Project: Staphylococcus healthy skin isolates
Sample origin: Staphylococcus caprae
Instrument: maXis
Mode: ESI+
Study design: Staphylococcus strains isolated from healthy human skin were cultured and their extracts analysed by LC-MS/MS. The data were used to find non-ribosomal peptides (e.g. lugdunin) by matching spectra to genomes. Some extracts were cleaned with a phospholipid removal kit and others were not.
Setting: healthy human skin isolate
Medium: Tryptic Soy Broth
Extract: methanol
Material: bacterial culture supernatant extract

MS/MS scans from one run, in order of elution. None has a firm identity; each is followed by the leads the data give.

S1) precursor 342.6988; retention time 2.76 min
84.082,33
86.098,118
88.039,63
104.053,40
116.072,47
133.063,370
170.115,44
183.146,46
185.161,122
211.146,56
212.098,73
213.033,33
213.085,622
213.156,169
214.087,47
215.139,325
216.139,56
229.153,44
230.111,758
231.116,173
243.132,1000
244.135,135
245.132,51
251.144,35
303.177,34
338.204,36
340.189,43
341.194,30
Small ions: 88.039 C3H6NO2+, 86.098 C5H12N+.

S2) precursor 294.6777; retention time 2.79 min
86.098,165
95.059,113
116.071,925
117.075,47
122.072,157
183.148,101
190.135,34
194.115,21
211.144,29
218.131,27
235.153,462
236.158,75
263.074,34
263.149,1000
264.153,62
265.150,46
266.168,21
Small ions: 86.098 C5H12N+. Commonly read as 86.098 (leucine or isoleucine immonium), though other structures fit.

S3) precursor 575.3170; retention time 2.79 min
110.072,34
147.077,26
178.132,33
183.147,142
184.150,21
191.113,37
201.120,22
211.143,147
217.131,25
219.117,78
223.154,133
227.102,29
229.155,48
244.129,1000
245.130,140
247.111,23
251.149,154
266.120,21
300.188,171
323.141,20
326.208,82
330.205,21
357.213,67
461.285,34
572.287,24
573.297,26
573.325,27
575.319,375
[M+H]+ of C28H42N6O7; a weak lead is CC(C)CC(NC(=O)C(C)N)C(=O)NC(Cc1ccccc1)C(=O)NC(CCC(N)=O)C(=O)N1CCCC1C(=O)O or something close to it. (p = 0.50).
Peak formulas, by exact mass: 575.319: C28H43N6O7+ (precursor) | 244.129: C10H18N3O4+ | 229.155: C11H21N2O3+ | 219.117: C17H15+ | 211.143: C11H19N2O2+

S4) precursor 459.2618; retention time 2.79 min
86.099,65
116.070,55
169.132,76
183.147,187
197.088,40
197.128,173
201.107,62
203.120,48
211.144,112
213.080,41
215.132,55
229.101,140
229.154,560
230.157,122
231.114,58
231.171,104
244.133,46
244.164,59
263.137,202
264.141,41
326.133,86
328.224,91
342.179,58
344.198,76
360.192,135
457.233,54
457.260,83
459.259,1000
Tentative composition C21H39N4O5S+. (p = 0.56).
Peak formulas, by exact mass: 459.259: C21H39N4O5S+ (precursor) | 360.192: C16H30N3O4S+ loss of C5H9NO | 328.224: C16H30N3O4+ | 244.164: C11H22N3O3+ | 244.133: C15H18NO2+ | 231.171: C11H23N2O3+ | 229.154: C11H21N2O3+ | 215.132: C9H19N4S+ | 211.144: C11H19N2O2+ | 203.120: C9H19N2OS+ | 201.107: C9H17N2OS+ | 197.128: C10H17N2O2+ | 197.088: C4H13N4O5+ | 169.132: C9H17N2O+ | 116.070: C5H10NO2+

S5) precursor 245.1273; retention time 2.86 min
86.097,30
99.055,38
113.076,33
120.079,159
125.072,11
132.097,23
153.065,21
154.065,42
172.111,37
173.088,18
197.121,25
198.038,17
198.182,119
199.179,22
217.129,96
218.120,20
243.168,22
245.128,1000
Tentative composition C14H17N2O2+.

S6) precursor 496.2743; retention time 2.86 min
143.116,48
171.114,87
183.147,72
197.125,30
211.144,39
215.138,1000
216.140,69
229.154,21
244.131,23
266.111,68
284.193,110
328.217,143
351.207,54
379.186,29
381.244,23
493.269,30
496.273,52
Tentative composition C23H38N5O7+. (p = 0.68).
Peak formulas, by exact mass: 496.273: C23H38N5O7+ (precursor) | 351.207: C22H27N2O2+ | 328.217: C11H30N5O6+ | 284.193: C9H26N5O5+ | 215.138: C10H19N2O3+ | 171.114: C8H15N2O2+

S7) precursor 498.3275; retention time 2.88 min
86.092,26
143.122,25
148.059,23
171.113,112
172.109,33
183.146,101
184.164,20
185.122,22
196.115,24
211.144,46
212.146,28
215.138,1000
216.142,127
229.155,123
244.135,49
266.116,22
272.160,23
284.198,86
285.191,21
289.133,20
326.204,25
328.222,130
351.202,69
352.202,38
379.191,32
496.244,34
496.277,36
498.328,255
Likely formula C24H43N5O6 ([M+H]+, ion C24H44N5O6+). (p = 0.84).
Peak formulas, by exact mass: 498.328: C24H44N5O6+ (precursor) | 284.198: C14H26N3O3+ | 244.135: C15H18NO2+ | 229.155: C11H21N2O3+ | 215.138: C10H19N2O3+ | 211.144: C11H19N2O2+ | 171.113: C8H15N2O2+

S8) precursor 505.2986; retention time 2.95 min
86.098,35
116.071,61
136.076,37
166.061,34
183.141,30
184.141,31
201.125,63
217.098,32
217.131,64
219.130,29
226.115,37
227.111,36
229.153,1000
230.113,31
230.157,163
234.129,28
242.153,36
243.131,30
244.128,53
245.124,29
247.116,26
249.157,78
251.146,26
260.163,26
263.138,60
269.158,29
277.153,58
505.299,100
[M+H]+ of C26H40N4O6; a weak lead is CCC(C)C(NC(=O)C1CCCN1C(=O)C(NC(=O)C(N)Cc1ccc(O)cc1)C(C)CC)C(=O)O or something close to it. A better scan would help confirm this. (p = 0.51).
Ranked candidates for C26H40N4O6 [M+H]+: CCC(C)C(NC(=O)C1CCCN1C(=O)C(NC(=O)C(N)Cc1ccc(O)cc1)C(C)CC)C(=O)O: 31% | CCC(C)C(NC(=O)C1CCCN1C(=O)C(CC(C)C)NC(=O)C(N)Cc1ccc(O)cc1)C(=O)O (in silico): 3% | none of these: 66%
Peak formulas, by exact mass: 505.299: C26H41N4O6+ (precursor) | 263.138: C14H19N2O3+ | 244.128: C10H18N3O4+ | 229.153: C11H21N2O3+ | 116.071: C5H10NO2+

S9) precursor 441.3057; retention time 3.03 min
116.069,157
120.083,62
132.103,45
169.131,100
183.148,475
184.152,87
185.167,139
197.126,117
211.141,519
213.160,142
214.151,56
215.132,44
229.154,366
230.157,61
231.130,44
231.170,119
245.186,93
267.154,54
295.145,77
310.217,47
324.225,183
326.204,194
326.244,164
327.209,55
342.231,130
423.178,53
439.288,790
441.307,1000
Likely formula C22H40N4O5 ([M+H]+, ion C22H41N4O5+). (p = 0.96).
Peak formulas, by exact mass: 441.307: C22H41N4O5+ (precursor) | 326.244: C17H32N3O3+ | 326.204: C16H28N3O4+ | 324.225: C17H30N3O3+ | 310.217: C21H28NO+ | 245.186: C12H25N2O3+ | 231.170: C11H23N2O3+ | 229.154: C11H21N2O3+ | 213.160: C11H21N2O2+ | 211.141: C6H19N4O4+ | 185.167: C10H21N2O+ | 183.148: C10H19N2O+ | 132.103: C6H14NO2+ | 116.069: C5H10NO2+

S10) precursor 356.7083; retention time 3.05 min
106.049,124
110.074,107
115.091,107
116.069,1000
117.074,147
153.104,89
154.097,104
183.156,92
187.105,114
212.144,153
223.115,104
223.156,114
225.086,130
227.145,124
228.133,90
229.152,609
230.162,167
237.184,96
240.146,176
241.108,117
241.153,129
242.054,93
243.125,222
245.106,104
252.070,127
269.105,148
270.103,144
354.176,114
Small ions: 153.104 C8H13N2O+, 116.069 C5H10NO2+, 106.049 C3H8NO3+.

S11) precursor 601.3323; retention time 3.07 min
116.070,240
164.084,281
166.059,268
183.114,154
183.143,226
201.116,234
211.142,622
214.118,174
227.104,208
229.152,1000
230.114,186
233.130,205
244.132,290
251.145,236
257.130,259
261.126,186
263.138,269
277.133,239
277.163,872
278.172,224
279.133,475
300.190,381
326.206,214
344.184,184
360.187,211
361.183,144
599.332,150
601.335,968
Likely formula C30H44N6O7 ([M+H]+, ion C30H45N6O7+). A better scan would help confirm this. (p = 0.79).
Peak formulas, by exact mass: 360.187: C14H26N5O6+ | 277.133: C18H17N2O+ | 244.132: C15H18NO2+ | 230.114: C9H16N3O4+ | 229.152: C11H21N2O3+ | 214.118: C9H16N3O3+ | 183.114: C9H15N2O2+ | 116.070: C5H10NO2+

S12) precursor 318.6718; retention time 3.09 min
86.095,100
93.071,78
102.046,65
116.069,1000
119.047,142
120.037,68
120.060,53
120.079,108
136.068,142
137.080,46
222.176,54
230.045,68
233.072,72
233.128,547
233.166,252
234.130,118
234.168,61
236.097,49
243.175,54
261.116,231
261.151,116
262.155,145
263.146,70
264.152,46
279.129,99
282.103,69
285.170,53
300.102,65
Small ions: 116.069 C5H10NO2+, 93.071 C7H9+, 86.095 C5H12N+.

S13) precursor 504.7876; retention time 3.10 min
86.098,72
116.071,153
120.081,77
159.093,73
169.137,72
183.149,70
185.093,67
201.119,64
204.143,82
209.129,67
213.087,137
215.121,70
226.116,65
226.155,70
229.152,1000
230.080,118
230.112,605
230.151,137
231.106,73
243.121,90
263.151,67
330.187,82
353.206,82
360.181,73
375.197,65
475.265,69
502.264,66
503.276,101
Small ions: 116.071 C5H10NO2+, 86.098 C5H12N+.

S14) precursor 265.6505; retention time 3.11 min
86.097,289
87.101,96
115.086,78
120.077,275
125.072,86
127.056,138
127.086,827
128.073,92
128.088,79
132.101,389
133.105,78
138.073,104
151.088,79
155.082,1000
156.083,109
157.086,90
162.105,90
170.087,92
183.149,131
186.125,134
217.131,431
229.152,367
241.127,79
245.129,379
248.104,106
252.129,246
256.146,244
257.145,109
Unassigned.

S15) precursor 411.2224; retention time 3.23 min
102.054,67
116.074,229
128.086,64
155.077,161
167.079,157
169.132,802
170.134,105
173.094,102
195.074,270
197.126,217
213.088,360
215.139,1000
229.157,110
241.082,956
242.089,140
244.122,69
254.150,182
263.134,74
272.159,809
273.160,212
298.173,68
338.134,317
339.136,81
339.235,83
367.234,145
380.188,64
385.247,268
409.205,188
Neutral losses: CO2 to 367.234. Small ions: 102.054 C4H8NO2+.

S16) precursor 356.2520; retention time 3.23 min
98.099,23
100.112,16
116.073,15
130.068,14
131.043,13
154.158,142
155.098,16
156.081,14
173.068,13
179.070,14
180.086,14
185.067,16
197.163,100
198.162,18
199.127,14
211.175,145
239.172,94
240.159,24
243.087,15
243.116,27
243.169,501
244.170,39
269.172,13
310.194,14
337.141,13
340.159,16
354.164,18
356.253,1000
Likely formula C18H33N3O4 ([M+H]+, ion C18H34N3O4+). Likely class: Carboxylic acids and derivatives. A better scan would help confirm this. (p = 0.74).
Peak formulas, by exact mass: 356.253: C18H34N3O4+ (precursor) | 243.169: C12H23N2O3+ | 240.159: C13H22NO3+ | 239.172: C13H23N2O2+ | 197.163: C11H21N2O+ | 154.158: C10H20N+

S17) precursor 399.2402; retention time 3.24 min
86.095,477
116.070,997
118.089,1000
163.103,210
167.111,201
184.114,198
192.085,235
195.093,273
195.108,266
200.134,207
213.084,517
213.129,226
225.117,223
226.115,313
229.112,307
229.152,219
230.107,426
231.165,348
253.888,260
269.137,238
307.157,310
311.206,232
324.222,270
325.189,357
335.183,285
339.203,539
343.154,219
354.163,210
Small ions: 116.070 C5H10NO2+, 86.095 C5H12N+. Commonly read as 86.095 (leucine or isoleucine immonium), though other structures fit.

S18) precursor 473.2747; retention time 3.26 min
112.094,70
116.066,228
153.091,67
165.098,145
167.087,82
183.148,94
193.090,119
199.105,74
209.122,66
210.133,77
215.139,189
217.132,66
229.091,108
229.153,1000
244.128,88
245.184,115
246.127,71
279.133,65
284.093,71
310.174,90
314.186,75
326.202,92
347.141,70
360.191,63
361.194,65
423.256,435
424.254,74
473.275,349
Likely formula C25H36N4O5 ([M+H]+, ion C25H37N4O5+). Likely class: Polypeptides. A better scan would help confirm this. (p = 0.93).
Ranked candidates for C25H36N4O5 [M+H]+: CCC(C)C(NC(=O)C1CCCN1C(=O)C(Cc1ccccc1)NC(=O)C1CCCN1)C(=O)O (in silico): 17% | CC(C)CC(NC(=O)C1CCCN1C(=O)C(Cc1ccccc1)NC(=O)C1CCCN1)C(=O)O (in silico): 3% | none of these: 80%
Peak formulas, by exact mass: 473.275: C25H37N4O5+ (precursor) | 423.256: C21H35N4O5+ loss of C4H2 | 361.194: C23H25N2O2+ | 310.174: C15H24N3O4+ | 284.093: C16H14NO4+ | 279.133: C14H19N2O4+ | 246.127: C18H16N+ | 245.184: C12H25N2O3+ | 244.128: C10H18N3O4+ | 229.153: C11H21N2O3+ | 229.091: C8H13N4O4+ | 217.132: C13H17N2O+ | 215.139: C10H19N2O3+ | 210.133: C8H20NO5+ | 209.122: C6H17N4O4+ | 183.148: C10H19N2O+ | 167.087: C13H11+ | 165.098: C4H13N4O3+ | 153.091: C9H13O2+

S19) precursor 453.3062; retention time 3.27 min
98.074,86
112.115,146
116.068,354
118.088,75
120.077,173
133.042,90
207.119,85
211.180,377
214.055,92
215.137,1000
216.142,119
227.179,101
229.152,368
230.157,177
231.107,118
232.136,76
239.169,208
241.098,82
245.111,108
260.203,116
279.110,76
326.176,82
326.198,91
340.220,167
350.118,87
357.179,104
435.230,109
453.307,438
Tentative composition C23H41N4O5+. A better scan would help confirm this. (p = 0.77).
Peak formulas, by exact mass: 453.307: C23H41N4O5+ (precursor) | 340.220: C17H30N3O4+ | 326.198: C17H28NO5+ | 260.203: C17H26NO+ | 245.111: C10H17N2O5+ | 241.098: C14H13N2O2+ | 239.169: C8H23N4O4+ | 232.136: C14H18NO2+ | 231.107: C8H15N4O4+ | 229.152: C11H21N2O3+ | 227.179: C17H23+ | 215.137: C10H19N2O3+ | 211.180: C12H23N2O+ | 120.077: C3H10N3O2+ | 118.088: C5H12NO2+
